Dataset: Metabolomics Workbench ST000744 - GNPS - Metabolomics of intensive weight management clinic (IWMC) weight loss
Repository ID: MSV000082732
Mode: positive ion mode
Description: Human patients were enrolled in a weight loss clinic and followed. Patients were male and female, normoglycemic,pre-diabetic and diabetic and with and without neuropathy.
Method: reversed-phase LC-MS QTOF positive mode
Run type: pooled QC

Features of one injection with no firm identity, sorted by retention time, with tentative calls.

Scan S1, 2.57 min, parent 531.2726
117.0693 / 1
119.0858 / 65 "C9H11+"
133.0647 / 14 "C9H9O+"
135.0802 / 2
235.1475 / 4 "C18H19+"
237.1639 / 2
243.1001 / 3 "C15H15O3+"
261.1124 / 1
263.1283 / 11 "C15H19O4+"
279.1231 / 1
307.1170 / 7 "C16H19O6+"
397.2013 / 15 "C24H29O5+"
411.1794 / 11 "C24H27O6+"
531.2734 / 100 "C33H39O6+ precursor"
Best ion formula, uncertain: C33H39O6+. This ion alone may not settle the call.

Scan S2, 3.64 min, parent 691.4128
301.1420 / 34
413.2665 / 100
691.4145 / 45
Likely formula C40H60O8 ([M+Na]+, ion C40H60NaO8+).
Chance of each structure for C40H60O8 [M+Na]+: CCC(C)C(=O)c1c(O)c(CC=C(C)C)c(O)c(C(CCCCC(C)C)c2c(O)c(CC=C(C)C)c(O)c(C(O)C(C)CC)c2O)c1O (in silico) (17%); not listed (83%)

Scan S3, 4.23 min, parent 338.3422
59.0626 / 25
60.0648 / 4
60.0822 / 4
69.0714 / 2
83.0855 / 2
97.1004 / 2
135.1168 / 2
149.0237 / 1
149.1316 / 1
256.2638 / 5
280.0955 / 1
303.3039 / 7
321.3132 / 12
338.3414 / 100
Composition C22H44NO+; not identified further.

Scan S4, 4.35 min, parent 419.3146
57.0737 / 8
59.0637 / 3
71.0852 / 15 "C5H11+"
85.1011 / 12 "C6H13+"
127.1491 / 13 "C9H19+"
149.0235 / 82 "C8H5O3+"
167.0387 / 13
197.0113 / 2
275.1673 / 23
293.1744 / 24 "C17H25O4+"
378.2845 / 4
384.2104 / 2
400.9637 / 4
419.3183 / 100 "C26H43O4+ precursor"
[M+H]+ of C26H42O4; probably Diisononyl phthalate, CC(C)CCCCCCOC(=O)c1ccccc1C(=O)OCCCCCCC(C)C or a near isomer. Class: Benzene and substituted derivatives.
Chance of each structure for C26H42O4 [M+H]+: Diisononyl phthalate, CC(C)CCCCCCOC(=O)c1ccccc1C(=O)OCCCCCCC(C)C (76%); Bis(3,5,5-trimethylhexyl) phthalate, CC(CCOC(=O)c1ccccc1C(=O)OCCC(C)CC(C)(C)C)CC(C)(C)C (8%); not listed (16%)

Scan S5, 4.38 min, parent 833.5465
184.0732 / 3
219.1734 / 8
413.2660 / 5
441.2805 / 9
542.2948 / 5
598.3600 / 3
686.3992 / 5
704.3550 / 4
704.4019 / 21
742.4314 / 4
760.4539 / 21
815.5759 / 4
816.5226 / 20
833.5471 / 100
Neutral losses: NH3 to 816.5226.

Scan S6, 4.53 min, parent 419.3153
57.0722 / 8
71.0865 / 14 "C5H11+"
85.1015 / 10 "C6H13+"
127.1491 / 15 "C9H19+"
149.0235 / 85 "C8H5O3+"
167.0329 / 6 "C8H7O4+"
225.0568 / 5
229.0010 / 5
275.1597 / 18
293.1746 / 17 "C17H25O4+"
307.0401 / 5
337.1779 / 14
363.0972 / 13
419.3166 / 100 "C26H43O4+ precursor"
Likely formula C26H42O4 ([M+H]+, ion C26H43O4+). Class: Benzene and substituted derivatives. This scan alone may not settle the call.
Chance of each structure for C26H42O4 [M+H]+: Diisononyl phthalate, CC(C)CCCCCCOC(=O)c1ccccc1C(=O)OCCCCCCC(C)C (7%); Bis(3,5,5-trimethylhexyl) phthalate, CC(CCOC(=O)c1ccccc1C(=O)OCCC(C)CC(C)(C)C)CC(C)(C)C (5%); bis(4,6-dimethylheptyl) benzene-1,2-dicarboxylate, CC(C)CC(C)CCCOC(=O)c1ccccc1C(=O)OCCCC(C)CC(C)C (5%); bis(4,5-dimethylheptyl) benzene-1,2-dicarboxylate, CCC(C)C(C)CCCOC(=O)c1ccccc1C(=O)OCCCC(C)C(C)CC (4%); not listed (79%)

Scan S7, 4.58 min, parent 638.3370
215.1425 / 2
223.0512 / 4 "C11H12O3P+"
271.2056 / 4
279.1144 / 5 "C15H20O3P+"
335.1777 / 7
397.0592 / 1
453.1230 / 8 "C21H27O7P2+"
509.1852 / 26 "C25H35O7P2+"
565.2476 / 25 "C29H43O7P2+ loss of C4H11N"
621.3093 / 100 "C33H51O7P2+ loss of NH3"
638.3359 / 18 "C33H54NO7P2+ precursor"
Best ion formula, uncertain: C33H54NO7P2+.
Chance of each structure for C33H50O7P2 [M+NH4]+: CC(C)(C)c1ccc(OP2OCC3(CO2)COP(=O)(Oc2ccc(C(C)(C)C)cc2C(C)(C)C)OC3)c(C(C)(C)C)c1 (39%); not listed (61%)

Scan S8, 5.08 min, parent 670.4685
119.0859 / 13 "C9H11+"
129.0576 / 1
135.0796 / 2
239.2361 / 11 "C16H31O+"
367.2834 / 3
385.2956 / 38 "C22H41O5+"
501.3578 / 21 "C31H49O5+"
519.3667 / 65 "C31H51O6+"
533.3469 / 1
653.4399 / 100 "C40H61O7+ loss of NH3"
670.4699 / 82 "C40H64NO7+ precursor"
Best ion formula, uncertain: C40H64NO7+.

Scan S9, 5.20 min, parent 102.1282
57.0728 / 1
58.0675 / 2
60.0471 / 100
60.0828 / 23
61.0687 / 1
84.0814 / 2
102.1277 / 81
Best ion formula, uncertain: C6H16N+.

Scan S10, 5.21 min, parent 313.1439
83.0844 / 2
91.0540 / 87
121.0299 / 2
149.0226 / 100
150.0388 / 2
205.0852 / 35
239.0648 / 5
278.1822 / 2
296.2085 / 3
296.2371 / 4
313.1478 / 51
Tentative formulas, best first: C19H21O4+, score 0.87. If right, neutral C19H20O4, [M+H]+. Assuming C19H21O4+: peaks explained: 205.0852 C12H13O3+, 149.0226 C8H5O3+, 91.0540 C7H7+.

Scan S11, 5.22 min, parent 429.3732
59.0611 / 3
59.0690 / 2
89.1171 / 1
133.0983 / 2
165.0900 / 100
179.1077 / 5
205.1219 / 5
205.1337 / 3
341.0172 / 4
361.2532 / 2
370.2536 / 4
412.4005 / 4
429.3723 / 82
Tentative formulas, best first: C29H49O2+, score 0.85. Assuming C29H49O2+: fragments: 205.1219 C13H17O2+, 179.1077 C11H15O2+, 165.0900 C10H13O2+.

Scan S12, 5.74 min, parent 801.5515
184.0731 / 3
203.1420 / 1
219.1742 / 52 "C15H23O+"
444.2184 / 1
728.4658 / 1
784.5234 / 11 "C48H70N3O6+ loss of NH3"
798.9952 / 1
801.5549 / 100 "C48H73N4O6+ precursor"
[M+NH4]+ of C48H69N3O6; best candidate, uncertain: Irganox 3114, CC(C)(C)c1cc(Cn2c(=O)n(Cc3cc(C(C)(C)C)c(O)c(C(C)(C)C)c3)c(=O)n(Cc3cc(C(C)(C)C)c(O)c(C(C)(C)C)c3)c2=O)cc(C(C)(C)C)c1O. Class: Benzene and substituted derivatives.
Chance of each structure for C48H69N3O6 [M+NH4]+: Irganox 3114, CC(C)(C)c1cc(Cn2c(=O)n(Cc3cc(C(C)(C)C)c(O)c(C(C)(C)C)c3)c(=O)n(Cc3cc(C(C)(C)C)c(O)c(C(C)(C)C)c3)c2=O)cc(C(C)(C)C)c1O (65%); not listed (35%)

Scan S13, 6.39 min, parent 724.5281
219.1751 / 1
220.1770 / 1
290.2855 / 1
335.2591 / 3 "C21H35O3+"
337.2717 / 12 "C21H37O3+"
388.2614 / 7
390.2797 / 3 "C27H36NO+"
440.3170 / 1
460.2738 / 1
583.5068 / 45 "C39H67O3+"
599.5135 / 1
707.5276 / 1
724.5223 / 100 "C41H75NO7P+ precursor"
A weak lead: PE O-36:5, C41H74NO7P, [M+H]+.

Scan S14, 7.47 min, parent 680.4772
383.1410 / 1
439.2096 / 5
495.2646 / 22 "C30H40O4P+"
551.3257 / 26 "C34H48O4P+"
607.3900 / 35 "C38H56O4P+ loss of C4H11N"
663.4528 / 100 "C42H64O4P+ loss of NH3"
680.4765 / 18 "C42H67NO4P+ precursor"
[M+NH4]+ of C42H63O4P, probably Tris(2,4-di-tert-butylphenyl)phosphate, CC(C)(C)c1ccc(OP(=O)(Oc2ccc(C(C)(C)C)cc2C(C)(C)C)Oc2ccc(C(C)(C)C)cc2C(C)(C)C)c(C(C)(C)C)c1. Class: Organic phosphoric acids and derivatives.
Chance of each structure for C42H63O4P [M+NH4]+: Tris(2,4-di-tert-butylphenyl)phosphate, CC(C)(C)c1ccc(OP(=O)(Oc2ccc(C(C)(C)C)cc2C(C)(C)C)Oc2ccc(C(C)(C)C)cc2C(C)(C)C)c(C(C)(C)C)c1 (73%); tris(3,5-ditert-butylphenyl) phosphate, CC(C)(C)c1cc(OP(=O)(Oc2cc(C(C)(C)C)cc(C(C)(C)C)c2)Oc2cc(C(C)(C)C)cc(C(C)(C)C)c2)cc(C(C)(C)C)c1 (4%); not listed (23%)

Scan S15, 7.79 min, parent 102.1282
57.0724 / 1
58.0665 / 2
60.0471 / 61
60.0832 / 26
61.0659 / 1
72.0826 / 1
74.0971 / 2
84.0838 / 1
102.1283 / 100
Best ion formula, uncertain: C6H16N+.

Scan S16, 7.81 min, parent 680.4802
439.2035 / 3
495.2628 / 17 "C30H40O4P+"
551.3293 / 20 "C34H48O4P+"
607.3907 / 28 "C38H56O4P+ loss of C4H11N"
663.4531 / 100 "C42H64O4P+ loss of NH3"
680.4789 / 18 "C42H67NO4P+ precursor"
[M+NH4]+ of C42H63O4P; probably Tris(2,4-di-tert-butylphenyl)phosphate, CC(C)(C)c1ccc(OP(=O)(Oc2ccc(C(C)(C)C)cc2C(C)(C)C)Oc2ccc(C(C)(C)C)cc2C(C)(C)C)c(C(C)(C)C)c1 or a near isomer. Class: Organic phosphoric acids and derivatives.
Chance of each structure for C42H63O4P [M+NH4]+: Tris(2,4-di-tert-butylphenyl)phosphate, CC(C)(C)c1ccc(OP(=O)(Oc2ccc(C(C)(C)C)cc2C(C)(C)C)Oc2ccc(C(C)(C)C)cc2C(C)(C)C)c(C(C)(C)C)c1 (42%); not listed (58%)

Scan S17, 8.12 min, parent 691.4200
301.1409 / 33 "C16H22NaO4+"
413.2668 / 100
691.4217 / 36 "C40H60NaO8+ precursor"
Best ion formula, uncertain: C40H60NaO8+. This scan alone may not settle the call.

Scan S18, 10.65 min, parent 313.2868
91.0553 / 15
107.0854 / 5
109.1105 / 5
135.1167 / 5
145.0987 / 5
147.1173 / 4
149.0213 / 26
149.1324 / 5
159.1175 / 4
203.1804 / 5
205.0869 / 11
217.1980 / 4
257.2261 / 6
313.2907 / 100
Small ions: 149.1324 C11H17+, 135.1167 C10H15+, 107.0854 C8H11+, 91.0553 C7H7+. Possible markers: 91.0553 (benzyl or tropylium).

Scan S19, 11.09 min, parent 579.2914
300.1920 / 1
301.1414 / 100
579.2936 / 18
Best ion formula, uncertain: C32H44NaO8+. This scan alone may not settle the call.

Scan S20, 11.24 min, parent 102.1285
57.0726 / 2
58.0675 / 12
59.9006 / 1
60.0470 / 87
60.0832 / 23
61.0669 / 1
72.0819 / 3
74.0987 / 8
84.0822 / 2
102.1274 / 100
Best ion formula, uncertain: C6H16N+. Much of the strong signal is not assigned to this ion.

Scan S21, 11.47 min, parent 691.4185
301.1398 / 32 "C16H22NaO4+"
369.3506 / 9
370.3526 / 12
413.2655 / 100
691.4181 / 37 "C40H60NaO8+ precursor"
Best ion formula, uncertain: C40H60NaO8+.

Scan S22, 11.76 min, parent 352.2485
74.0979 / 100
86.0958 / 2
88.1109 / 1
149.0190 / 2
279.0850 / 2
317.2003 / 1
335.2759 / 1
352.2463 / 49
Composition C20H34NO4+; not identified further. This scan alone may not settle the call.
